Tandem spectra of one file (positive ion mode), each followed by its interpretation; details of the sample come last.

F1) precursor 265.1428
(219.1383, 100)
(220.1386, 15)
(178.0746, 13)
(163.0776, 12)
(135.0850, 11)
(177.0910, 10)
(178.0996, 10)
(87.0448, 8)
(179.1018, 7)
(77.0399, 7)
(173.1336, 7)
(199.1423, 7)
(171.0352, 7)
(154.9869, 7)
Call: Likely formula C15H20O4 ([M+H]+, ion C15H21O4+). tR 3.3 min.
Peak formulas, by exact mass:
  m/z 87.0448 C4H7O2+ (C11H14O2 lost)
  m/z 177.0910 C11H13O2+ (C4H8O2 lost)
  m/z 178.0996 C11H14O2+•
  m/z 219.1383 C14H19O2+ (CH2O2 lost)

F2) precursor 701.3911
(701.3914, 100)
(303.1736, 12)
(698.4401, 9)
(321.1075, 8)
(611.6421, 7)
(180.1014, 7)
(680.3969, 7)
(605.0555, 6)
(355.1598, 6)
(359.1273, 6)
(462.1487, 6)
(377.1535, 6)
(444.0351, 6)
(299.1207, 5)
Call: Tentative composition C30H62NaO16+. Another ion of the same compound would help confirm this. tR 3.3 min.

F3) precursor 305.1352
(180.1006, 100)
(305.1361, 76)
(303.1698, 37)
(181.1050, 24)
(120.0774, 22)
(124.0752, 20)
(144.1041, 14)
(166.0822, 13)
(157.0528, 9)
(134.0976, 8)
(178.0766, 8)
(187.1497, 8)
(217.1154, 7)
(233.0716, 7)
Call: Tentative composition C15H22NaO5+. Another ion of the same compound would help confirm this. tR 3.3 min.

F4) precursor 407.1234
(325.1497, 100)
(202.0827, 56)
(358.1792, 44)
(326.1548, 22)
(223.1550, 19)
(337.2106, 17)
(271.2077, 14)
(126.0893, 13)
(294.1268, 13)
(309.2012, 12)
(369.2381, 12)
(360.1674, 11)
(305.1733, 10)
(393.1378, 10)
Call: Tentative composition C17H24N2NaO6S+. Another ion of the same compound would help confirm this. tR 3.4 min.

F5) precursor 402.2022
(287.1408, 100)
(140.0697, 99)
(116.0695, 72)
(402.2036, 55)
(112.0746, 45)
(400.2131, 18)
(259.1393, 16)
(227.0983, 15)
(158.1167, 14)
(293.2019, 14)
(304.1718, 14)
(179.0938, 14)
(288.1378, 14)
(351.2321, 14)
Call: Likely formula C21H27N3O5 ([M+H]+, ion C21H28N3O5+). tR 3.4 min.

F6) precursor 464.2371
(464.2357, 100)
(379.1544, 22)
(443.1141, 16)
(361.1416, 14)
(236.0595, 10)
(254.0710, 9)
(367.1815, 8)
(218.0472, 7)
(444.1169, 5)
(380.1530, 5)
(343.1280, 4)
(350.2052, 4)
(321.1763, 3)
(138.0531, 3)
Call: Composition C21H35N3NaO7+; not identified further. Another ion of the same compound would help confirm this. tR 3.4 min.

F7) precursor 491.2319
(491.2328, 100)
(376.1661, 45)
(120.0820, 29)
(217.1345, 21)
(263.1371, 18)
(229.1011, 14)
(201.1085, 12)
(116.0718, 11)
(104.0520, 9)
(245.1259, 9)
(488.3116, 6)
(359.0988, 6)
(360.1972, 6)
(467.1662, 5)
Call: Likely formula C24H34N4O5S ([M+H]+, ion C24H35N4O5S+). tR 3.4 min.
Possible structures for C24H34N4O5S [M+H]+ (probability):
  CSCCC(N)C(=O)N1CCCC1C(=O)NC(Cc1ccccc1)C(=O)N1CCCC1C(=O)O (in silico) (0.11)
  CSCCC(NC(=O)C1CCCN1)C(=O)NC(Cc1ccccc1)C(=O)N1CCCC1C(=O)O (in silico) (0.03)
  none of these (0.86)
Peak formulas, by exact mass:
  m/z 104.0520 C4H10NS+
  m/z 217.1345 C13H17N2O+
  m/z 376.1661 C22H22N3O3+ (C2H13NO2S lost)
  m/z 491.2328 C24H35N4O5S+ precursor

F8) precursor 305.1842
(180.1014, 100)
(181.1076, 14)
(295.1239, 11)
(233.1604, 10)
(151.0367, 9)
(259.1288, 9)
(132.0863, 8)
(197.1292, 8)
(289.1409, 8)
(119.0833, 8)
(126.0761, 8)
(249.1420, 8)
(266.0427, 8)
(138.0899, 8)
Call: Tentative composition C17H25N2O3+. This scan alone may not settle the call. tR 3.4 min.
Peak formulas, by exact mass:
  m/z 180.1014 C10H14NO2+ (C7H11NO lost)
  m/z 197.1292 C10H17N2O2+ (C7H8O lost)

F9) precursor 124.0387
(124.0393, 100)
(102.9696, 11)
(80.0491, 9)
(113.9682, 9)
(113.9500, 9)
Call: Tentative composition C6H6NO2+. tR 3.5 min.

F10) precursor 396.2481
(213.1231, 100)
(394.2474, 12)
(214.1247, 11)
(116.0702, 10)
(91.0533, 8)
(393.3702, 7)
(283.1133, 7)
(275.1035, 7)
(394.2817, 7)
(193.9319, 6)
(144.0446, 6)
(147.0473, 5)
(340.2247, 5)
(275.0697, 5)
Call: Tentative composition C20H34N3O5+. tR 3.5 min.
Peak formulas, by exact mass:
  m/z 91.0533 C7H7+
  m/z 116.0702 C5H10NO2+
  m/z 144.0446 C9H6NO+
  m/z 213.1231 C10H17N2O3+ (C10H17NO2 lost)

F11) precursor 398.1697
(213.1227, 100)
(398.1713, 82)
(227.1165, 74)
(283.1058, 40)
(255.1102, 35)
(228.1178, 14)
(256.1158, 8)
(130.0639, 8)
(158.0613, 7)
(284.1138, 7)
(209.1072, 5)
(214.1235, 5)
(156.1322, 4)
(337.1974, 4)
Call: Likely formula C21H23N3O5 ([M+H]+, ion C21H24N3O5+). Class: Carboxylic acids and derivatives. This scan alone may not settle the call. tR 3.6 min.
Peak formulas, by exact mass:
  m/z 209.1072 C14H13N2+ (C7H11NO5 lost)
  m/z 213.1227 C10H17N2O3+ (C11H7NO2 lost)
  m/z 227.1165 C11H17NO4+•
  m/z 255.1102 C12H17NO5+•
  m/z 398.1713 C21H24N3O5+ precursor

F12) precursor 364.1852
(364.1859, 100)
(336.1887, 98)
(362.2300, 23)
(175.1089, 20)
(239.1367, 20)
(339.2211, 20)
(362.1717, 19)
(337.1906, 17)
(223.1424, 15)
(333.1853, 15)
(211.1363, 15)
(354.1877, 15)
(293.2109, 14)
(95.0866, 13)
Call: Tentative composition C18H26N3O5+. This scan alone may not settle the call. tR 3.6 min.

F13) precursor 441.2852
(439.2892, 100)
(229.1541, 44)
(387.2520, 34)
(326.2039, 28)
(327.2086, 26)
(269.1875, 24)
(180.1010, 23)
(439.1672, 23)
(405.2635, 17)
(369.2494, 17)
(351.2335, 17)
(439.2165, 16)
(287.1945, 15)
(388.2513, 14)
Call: Tentative composition C24H41O7+. This scan alone may not settle the call. Some main peaks are unassigned, so the spectrum may be mixed. tR 3.6 min.

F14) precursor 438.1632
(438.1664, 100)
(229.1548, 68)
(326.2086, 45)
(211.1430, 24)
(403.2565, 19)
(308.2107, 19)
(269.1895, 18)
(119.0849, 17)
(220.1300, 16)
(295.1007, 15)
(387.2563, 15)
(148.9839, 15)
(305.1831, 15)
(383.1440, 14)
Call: By mass alone: 119.0849 C9H11+. No confident formula. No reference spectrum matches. tR 3.6 min.

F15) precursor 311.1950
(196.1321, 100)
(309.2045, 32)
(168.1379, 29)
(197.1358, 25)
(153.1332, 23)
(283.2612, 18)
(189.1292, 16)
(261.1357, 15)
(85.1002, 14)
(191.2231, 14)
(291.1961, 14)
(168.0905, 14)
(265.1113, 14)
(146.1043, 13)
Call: Tentative composition C16H27N2O4+. This scan alone may not settle the call. tR 3.6 min.

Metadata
Species: Mus musculus
Acquired on: maXis
Preparation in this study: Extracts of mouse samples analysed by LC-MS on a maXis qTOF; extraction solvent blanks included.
Sample metadata: model: MUP-uPA; genotype: wild type
Data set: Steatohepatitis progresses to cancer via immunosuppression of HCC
Tags: HCC, NAFLD, NASH
Accession: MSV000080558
